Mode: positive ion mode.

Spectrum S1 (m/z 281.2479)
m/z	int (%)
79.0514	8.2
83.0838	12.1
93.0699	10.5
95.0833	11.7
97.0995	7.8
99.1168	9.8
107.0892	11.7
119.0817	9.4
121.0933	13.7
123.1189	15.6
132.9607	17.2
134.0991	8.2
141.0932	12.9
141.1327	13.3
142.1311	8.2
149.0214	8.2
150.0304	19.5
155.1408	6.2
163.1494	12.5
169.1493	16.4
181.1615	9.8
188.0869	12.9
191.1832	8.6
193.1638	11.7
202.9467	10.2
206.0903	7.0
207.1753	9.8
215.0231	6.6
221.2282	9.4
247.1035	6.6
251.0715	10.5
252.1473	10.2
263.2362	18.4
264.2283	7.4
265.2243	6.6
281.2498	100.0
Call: Ion formula probably C18H33O2+. Some main peaks are unassigned, so the spectrum may be mixed. It comes off at 7.0 min.

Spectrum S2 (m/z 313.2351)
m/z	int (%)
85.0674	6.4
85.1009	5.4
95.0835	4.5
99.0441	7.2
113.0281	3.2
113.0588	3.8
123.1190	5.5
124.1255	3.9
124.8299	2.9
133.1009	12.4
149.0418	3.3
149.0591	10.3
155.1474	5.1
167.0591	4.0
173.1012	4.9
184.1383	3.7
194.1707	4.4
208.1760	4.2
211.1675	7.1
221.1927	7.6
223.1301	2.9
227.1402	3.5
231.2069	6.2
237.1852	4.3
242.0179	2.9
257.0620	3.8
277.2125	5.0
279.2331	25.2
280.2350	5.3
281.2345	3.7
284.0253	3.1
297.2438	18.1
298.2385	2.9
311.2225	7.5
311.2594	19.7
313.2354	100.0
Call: Ion formula probably C18H33O4+. A better scan would help confirm this. It comes off at 6.9 min.

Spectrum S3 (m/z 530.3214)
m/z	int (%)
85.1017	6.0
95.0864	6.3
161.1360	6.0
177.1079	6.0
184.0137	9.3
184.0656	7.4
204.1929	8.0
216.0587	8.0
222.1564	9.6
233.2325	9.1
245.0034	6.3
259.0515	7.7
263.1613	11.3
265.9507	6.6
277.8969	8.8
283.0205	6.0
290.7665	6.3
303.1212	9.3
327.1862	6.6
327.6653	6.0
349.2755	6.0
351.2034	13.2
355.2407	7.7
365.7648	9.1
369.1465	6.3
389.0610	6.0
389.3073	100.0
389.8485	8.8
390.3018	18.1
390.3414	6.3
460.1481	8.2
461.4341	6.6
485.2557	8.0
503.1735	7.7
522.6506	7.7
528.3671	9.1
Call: A weak lead: LPE 22:4, C27H48NO7P, [M+H]+. A better scan would help confirm this. Confidence 0.58. It comes off at 7.5 min.
Peaks:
390.3018: C24H40NO3+
389.3073: C25H41O3+
355.2407: C20H36O3P+
349.2755: C22H37O3+
259.0515: C14H12O3P+
95.0864: C7H11+
85.1017: C6H13+

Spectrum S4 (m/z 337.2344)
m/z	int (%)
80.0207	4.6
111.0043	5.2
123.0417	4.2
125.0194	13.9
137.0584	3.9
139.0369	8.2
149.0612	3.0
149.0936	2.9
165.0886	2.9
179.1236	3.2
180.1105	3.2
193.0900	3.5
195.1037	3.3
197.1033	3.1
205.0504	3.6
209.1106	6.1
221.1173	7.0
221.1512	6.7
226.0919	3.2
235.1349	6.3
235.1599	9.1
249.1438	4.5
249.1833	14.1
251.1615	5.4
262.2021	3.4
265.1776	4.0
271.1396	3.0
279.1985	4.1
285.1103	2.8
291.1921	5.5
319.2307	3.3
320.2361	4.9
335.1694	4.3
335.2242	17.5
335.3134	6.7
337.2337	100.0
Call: Neutral losses: C2H6O to 291.1921, C2H5NO2 to 262.2021. Formula: undetermined. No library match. It comes off at 7.1 min.

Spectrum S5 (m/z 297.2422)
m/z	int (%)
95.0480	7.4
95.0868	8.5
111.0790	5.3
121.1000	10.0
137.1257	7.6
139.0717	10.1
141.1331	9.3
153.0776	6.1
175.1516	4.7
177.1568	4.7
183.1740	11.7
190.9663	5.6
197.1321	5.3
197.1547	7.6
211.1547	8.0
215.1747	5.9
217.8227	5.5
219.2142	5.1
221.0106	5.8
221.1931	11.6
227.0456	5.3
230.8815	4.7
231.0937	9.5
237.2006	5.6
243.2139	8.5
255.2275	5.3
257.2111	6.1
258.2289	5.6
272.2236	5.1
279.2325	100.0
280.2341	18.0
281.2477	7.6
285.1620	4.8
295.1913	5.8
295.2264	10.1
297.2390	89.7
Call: Neutral losses: H2O to 279.2325. Ranked ion formulas (unconfirmed): C18H33O3+ 0.93. The first would be C18H32O3 as [M+H]+. Under C18H33O3+: main product ions: 279.2325 C18H31O2+, 257.2111 C15H29O3+, 197.1547 C12H21O2+, 183.1740 C12H23O+, 95.0868 C7H11+. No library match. It comes off at 7.2 min.

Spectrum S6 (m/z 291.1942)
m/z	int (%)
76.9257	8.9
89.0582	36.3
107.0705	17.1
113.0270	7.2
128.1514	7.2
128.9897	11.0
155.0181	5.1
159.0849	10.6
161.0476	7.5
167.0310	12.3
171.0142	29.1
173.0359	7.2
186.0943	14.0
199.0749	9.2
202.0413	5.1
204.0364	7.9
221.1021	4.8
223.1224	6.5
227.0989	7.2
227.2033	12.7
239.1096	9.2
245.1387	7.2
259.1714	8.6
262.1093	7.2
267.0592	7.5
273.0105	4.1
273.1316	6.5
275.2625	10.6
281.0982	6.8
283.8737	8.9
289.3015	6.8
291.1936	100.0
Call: Ion formula probably C16H28NaO3+. Another ion of the same compound would help confirm this. It comes off at 7.4 min.

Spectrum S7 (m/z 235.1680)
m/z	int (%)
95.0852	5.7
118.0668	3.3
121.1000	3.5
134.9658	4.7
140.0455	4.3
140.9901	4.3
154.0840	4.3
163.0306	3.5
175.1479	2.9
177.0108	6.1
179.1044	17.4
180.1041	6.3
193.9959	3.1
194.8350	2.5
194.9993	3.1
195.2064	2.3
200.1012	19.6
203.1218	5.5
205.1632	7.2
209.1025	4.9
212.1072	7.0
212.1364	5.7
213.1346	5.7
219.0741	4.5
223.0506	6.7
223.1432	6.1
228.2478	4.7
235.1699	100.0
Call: Ion formula probably C15H23O2+. A better scan would help confirm this. It comes off at 7.2 min.

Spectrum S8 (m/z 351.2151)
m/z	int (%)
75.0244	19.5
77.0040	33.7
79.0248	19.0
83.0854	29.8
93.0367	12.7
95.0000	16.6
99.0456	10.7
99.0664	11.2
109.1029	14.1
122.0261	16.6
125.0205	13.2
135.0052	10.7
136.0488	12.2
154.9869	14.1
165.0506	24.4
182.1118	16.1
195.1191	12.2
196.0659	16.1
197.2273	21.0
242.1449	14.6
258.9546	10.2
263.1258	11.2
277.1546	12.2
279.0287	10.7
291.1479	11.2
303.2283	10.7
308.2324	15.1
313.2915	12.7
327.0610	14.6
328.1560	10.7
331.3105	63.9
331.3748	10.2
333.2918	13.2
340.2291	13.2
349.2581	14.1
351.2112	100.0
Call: Low-mass fragments fit 83.0854 C6H11+. Formula: undetermined. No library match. It comes off at 7.3 min.

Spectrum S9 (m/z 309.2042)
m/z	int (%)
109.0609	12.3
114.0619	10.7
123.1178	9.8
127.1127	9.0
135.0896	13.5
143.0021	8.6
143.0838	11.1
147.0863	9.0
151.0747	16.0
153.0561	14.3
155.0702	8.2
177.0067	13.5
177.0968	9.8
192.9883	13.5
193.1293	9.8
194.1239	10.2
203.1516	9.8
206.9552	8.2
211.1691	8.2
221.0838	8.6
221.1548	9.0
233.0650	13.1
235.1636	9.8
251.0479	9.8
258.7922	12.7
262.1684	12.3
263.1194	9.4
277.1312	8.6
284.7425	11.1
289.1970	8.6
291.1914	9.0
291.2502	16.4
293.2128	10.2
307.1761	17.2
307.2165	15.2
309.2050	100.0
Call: Ion formula probably C18H29O4+. A better scan would help confirm this. Some main peaks are unassigned, so the spectrum may be mixed. It comes off at 6.6 min.

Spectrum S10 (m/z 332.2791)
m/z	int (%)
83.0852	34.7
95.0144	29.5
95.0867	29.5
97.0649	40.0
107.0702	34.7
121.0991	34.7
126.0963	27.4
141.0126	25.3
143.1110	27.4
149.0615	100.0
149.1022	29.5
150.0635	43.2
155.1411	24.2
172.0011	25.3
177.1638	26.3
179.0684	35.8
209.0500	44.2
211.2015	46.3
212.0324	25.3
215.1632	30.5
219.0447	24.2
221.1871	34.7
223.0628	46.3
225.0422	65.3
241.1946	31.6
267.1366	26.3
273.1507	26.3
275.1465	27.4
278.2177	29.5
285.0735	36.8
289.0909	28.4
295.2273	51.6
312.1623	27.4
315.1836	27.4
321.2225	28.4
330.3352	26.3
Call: Low-mass fragments fit 107.0702 C4H11O3+, 95.0867 C7H11+, 83.0852 C6H11+. Formula: undetermined. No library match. It comes off at 6.5 min.

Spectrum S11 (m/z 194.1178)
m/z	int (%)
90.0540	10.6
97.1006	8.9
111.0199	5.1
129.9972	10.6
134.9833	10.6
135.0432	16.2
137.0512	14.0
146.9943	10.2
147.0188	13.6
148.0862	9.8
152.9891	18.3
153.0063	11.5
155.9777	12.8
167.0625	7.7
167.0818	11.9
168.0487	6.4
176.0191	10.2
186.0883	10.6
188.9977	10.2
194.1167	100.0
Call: Ion formula probably C11H16NO2+. It comes off at 7.2 min.

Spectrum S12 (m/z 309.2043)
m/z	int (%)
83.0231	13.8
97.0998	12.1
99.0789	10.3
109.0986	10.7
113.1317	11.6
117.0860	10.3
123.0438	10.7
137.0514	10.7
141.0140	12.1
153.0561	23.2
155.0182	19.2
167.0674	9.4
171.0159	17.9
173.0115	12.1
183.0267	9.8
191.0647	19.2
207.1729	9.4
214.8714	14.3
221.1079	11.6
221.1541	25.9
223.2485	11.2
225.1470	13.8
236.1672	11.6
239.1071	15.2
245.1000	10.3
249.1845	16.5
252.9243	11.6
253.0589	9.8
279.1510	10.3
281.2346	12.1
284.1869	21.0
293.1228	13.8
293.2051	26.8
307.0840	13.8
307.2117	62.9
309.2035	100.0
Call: Neutral losses: C2H4O2 to 249.1845. Low-mass fragments fit 113.1317 C8H17+, 83.0231 C3H3N2O+. Formula: undetermined. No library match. It comes off at 7.1 min.

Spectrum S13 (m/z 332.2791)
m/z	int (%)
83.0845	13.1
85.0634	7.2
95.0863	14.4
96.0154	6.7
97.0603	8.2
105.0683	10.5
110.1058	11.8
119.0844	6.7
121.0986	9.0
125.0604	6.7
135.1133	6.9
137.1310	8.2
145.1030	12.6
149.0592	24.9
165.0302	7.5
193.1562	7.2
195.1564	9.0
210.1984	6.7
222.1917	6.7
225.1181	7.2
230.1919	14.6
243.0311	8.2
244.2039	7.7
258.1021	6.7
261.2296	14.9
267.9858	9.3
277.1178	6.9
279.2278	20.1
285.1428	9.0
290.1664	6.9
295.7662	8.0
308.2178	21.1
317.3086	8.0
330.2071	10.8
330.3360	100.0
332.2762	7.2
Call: Ion formula probably C18H38NO4+. This spectrum alone may not be enough to confirm it. Some main peaks are unassigned, so the spectrum may be mixed. It comes off at 7.2 min.

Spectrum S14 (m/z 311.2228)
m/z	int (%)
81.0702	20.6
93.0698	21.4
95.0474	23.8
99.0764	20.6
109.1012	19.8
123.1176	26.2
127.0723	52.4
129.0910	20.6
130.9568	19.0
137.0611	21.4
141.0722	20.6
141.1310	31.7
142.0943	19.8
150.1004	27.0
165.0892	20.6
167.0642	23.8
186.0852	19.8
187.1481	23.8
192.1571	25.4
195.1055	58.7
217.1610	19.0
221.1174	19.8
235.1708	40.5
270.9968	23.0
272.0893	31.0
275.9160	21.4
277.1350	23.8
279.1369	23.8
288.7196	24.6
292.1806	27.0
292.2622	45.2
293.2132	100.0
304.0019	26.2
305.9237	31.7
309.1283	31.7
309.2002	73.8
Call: Ion formula probably C18H31O4+. Some main peaks are unassigned, so the spectrum may be mixed. It comes off at 6.7 min.

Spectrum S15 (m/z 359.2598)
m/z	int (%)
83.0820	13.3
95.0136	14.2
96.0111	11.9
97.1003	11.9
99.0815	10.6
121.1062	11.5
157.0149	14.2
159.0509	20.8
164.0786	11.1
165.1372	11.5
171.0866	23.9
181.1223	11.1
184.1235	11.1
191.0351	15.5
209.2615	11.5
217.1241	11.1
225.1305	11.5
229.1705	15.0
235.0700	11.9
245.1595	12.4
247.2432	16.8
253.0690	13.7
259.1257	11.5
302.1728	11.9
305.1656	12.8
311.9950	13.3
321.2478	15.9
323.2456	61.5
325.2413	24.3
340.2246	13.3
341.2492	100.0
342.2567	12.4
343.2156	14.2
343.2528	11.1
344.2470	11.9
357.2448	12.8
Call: Ion formula probably C23H35O3+. Some main peaks are unassigned, so the spectrum may be mixed. It comes off at 6.6 min.

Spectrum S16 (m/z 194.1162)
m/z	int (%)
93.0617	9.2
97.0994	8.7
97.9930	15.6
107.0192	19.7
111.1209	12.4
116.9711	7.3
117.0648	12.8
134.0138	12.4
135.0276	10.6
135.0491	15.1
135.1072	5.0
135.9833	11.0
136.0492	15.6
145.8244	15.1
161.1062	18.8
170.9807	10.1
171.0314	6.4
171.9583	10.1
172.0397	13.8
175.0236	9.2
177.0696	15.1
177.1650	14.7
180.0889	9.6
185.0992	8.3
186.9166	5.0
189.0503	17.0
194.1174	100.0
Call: Ion formula probably C11H16NO2+. A better scan would help confirm this. Some main peaks are unassigned, so the spectrum may be mixed. It comes off at 6.7 min.

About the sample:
MS platform: maXis
Study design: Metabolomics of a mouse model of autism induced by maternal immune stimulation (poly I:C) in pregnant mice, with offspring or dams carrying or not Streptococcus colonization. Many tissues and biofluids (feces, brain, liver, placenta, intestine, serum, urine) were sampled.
Sample metadata: run type: blank
Dataset: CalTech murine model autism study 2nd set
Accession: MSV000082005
